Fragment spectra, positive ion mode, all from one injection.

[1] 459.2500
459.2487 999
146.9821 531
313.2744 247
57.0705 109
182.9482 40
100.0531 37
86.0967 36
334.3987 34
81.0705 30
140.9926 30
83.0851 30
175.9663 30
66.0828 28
Tentative composition C21H41NaO7P+. Likely class: Glycerophospholipids. Estimated probability 0.59. tR 377 s.
Peak assignments: 57.0705: C4H9+; 81.0705: C6H9+; 83.0851: C6H11+; 146.9821: C2H5NaO4P+; 313.2744: C19H37O3+; 459.2487: C21H41NaO7P+ precursor
Chance of each structure for C21H41O7P [M+Na]+: CCCCCCCCCCCCCCCC(=O)OCC(O)COP1(=O)OCCO1 (in silico) 0.12; something else 0.88

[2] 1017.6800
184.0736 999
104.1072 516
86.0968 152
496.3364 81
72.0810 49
By mass alone: 104.1072 C5H14NO+, 86.0968 C5H12N+. Formula: undetermined. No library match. tR 377 s.

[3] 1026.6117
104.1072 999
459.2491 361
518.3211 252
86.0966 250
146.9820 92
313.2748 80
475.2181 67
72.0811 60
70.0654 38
By mass alone: 104.1072 C5H14NO+, 86.0966 C5H12N+, 72.0811 C4H10N+. Formula: undetermined. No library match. tR 379 s.

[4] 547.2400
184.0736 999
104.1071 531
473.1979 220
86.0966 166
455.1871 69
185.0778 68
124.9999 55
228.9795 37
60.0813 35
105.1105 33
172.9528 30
By mass alone: 104.1071 C5H14NO+, 86.0966 C5H12N+. Formula: undetermined. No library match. tR 380 s.

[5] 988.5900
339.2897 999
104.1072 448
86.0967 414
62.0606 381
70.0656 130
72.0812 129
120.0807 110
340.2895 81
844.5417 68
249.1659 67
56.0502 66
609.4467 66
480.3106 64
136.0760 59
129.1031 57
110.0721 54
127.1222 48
By mass alone: 136.0760 C8H10NO+, 120.0807 C8H10N+, 104.1072 C5H14NO+, 86.0967 C5H12N+, 72.0812 C4H10N+, 70.0656 C4H8N+, 62.0606 C2H8NO+, 56.0502 C3H6N+. Formula: undetermined. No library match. tR 381 s.

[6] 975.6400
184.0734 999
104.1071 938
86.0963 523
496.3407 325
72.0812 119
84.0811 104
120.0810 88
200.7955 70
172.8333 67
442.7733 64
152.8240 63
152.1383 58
By mass alone: 120.0810 C8H10N+, 104.1071 C5H14NO+, 86.0963 C5H12N+, 84.0811 C5H10N+, 72.0812 C4H10N+. Formula: undetermined. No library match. tR 382 s.

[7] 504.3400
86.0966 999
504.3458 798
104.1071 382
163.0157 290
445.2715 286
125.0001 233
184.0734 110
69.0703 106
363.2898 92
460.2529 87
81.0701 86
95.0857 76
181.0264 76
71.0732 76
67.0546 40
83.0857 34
By mass alone: 104.1071 C5H14NO+, 95.0857 C7H11+, 86.0966 C5H12N+, 81.0701 C6H9+, 69.0703 C5H9+. Formula: undetermined. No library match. tR 382 s.

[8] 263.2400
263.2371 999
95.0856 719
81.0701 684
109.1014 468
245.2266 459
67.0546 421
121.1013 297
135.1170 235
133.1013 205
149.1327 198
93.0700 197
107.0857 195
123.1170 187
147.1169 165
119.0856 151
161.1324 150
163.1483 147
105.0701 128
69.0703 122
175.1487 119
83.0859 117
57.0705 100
Tentative composition C18H31O+. Estimated probability 0.80. tR 385 s.
Peak assignments: 57.0705: C4H9+; 67.0546: C5H7+; 69.0703: C5H9+; 81.0701: C6H9+; 83.0859: C6H11+; 93.0700: C7H9+; 95.0856: C7H11+; 105.0701: C8H9+; 107.0857: C8H11+; 109.1014: C8H13+; 119.0856: C9H11+; 121.1013: C9H13+; 123.1170: C9H15+; 133.1013: C10H13+; 135.1170: C10H15+; 147.1169: C11H15+; 149.1327: C11H17+; 161.1324: C12H17+; 163.1483: C12H19+; 175.1487: C13H19+ (loss of C5H12O); 245.2266: C18H29+ (loss of H2O); 263.2371: C18H31O+ precursor

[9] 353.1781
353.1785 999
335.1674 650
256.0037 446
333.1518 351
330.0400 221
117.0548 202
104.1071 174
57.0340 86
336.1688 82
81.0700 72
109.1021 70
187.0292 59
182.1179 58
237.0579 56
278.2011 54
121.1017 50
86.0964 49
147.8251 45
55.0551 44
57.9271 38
Precursor loses H2O to 335.1674. By mass alone: 121.1017 C9H13+, 117.0548 C5H9O3+, 104.1071 C5H14NO+, 86.0964 C5H12N+, 81.0700 C6H9+, 57.0340 C3H5O+. Formula: undetermined. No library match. tR 386 s.

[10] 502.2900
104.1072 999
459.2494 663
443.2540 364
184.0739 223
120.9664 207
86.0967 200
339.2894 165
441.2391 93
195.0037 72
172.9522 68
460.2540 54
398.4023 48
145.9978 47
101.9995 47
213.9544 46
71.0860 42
Probably LPE 18:1, C23H46NO7P, as [M+Na]+. Estimated probability 0.86. tR 388 s.
Peak assignments: 71.0860: C5H11+; 86.0967: C5H12N+; 104.1072: C5H14NO+; 145.9978: C2H6NNaO3P+; 195.0037: C3H9NaO6P+; 339.2894: C21H39O3+; 441.2391: C21H39NaO6P+ (loss of C2H7NO); 443.2540: C21H41NaO6P+ (loss of C2H5NO); 459.2494: C21H41NaO7P+ (loss of C2H5N)

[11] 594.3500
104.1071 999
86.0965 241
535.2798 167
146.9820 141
Tentatively the lipid LPC 22:4 (C30H54NO7P, [M+Na]+). Estimated probability 0.62. tR 389 s.
Peak assignments: 86.0965: C5H12N+; 104.1071: C5H14NO+; 146.9820: C2H5NaO4P+; 535.2798: C27H45NaO7P+ (loss of C3H9N)

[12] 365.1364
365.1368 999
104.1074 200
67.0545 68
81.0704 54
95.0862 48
Tentative composition C20H22NaO5+. This scan alone may not settle the call. tR 389 s.

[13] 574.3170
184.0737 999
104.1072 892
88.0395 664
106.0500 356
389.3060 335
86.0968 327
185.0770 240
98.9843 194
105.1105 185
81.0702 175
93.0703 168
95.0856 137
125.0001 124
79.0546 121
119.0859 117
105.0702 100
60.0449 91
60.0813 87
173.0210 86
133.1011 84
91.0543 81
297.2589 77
Probably LPS 22:4, C28H48NO9P, as [M+H]+. Estimated probability 0.72. tR 389 s.
Peak assignments: 60.0449: C2H6NO+; 60.0813: C3H10N+; 79.0546: C6H7+; 81.0702: C6H9+; 86.0968: C5H12N+; 88.0395: C3H6NO2+; 91.0543: C7H7+; 93.0703: C7H9+; 95.0856: C7H11+; 98.9843: H4O4P+; 104.1072: C5H14NO+; 105.0702: C8H9+; 106.0500: C3H8NO3+; 119.0859: C9H11+; 125.0001: C2H6O4P+; 133.1011: C10H13+; 173.0210: C3H10O6P+; 184.0737: C5H15NO4P+; 297.2589: C22H33+; 389.3060: C25H41O3+

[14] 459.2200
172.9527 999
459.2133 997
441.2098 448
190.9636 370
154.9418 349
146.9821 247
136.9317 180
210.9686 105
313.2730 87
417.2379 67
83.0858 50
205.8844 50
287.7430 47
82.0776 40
Precursor loses H2O to 441.2098. By mass alone: 83.0858 C6H11+. Formula: undetermined. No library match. tR 390 s.

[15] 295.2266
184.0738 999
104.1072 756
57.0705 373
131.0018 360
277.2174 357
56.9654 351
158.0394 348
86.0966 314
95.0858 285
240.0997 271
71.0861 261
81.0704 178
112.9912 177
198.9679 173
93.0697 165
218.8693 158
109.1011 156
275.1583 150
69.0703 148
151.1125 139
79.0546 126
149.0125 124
Precursor loses H2O to 277.2174. By mass alone: 151.1125 C10H15O+, 109.1011 C8H13+, 104.1072 C5H14NO+, 95.0858 C7H11+, 93.0697 C7H9+, 86.0966 C5H12N+, 81.0704 C6H9+, 79.0546 C6H7+, 71.0861 C5H11+, 69.0703 C5H9+, 57.0705 C4H9+. Formula: undetermined. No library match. tR 392 s.

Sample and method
Sample origin: Mus musculus
Instrument: Q Exactive
Sample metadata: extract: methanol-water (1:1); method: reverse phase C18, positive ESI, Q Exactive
Title: ABX 3D Mouse Plates 1-16
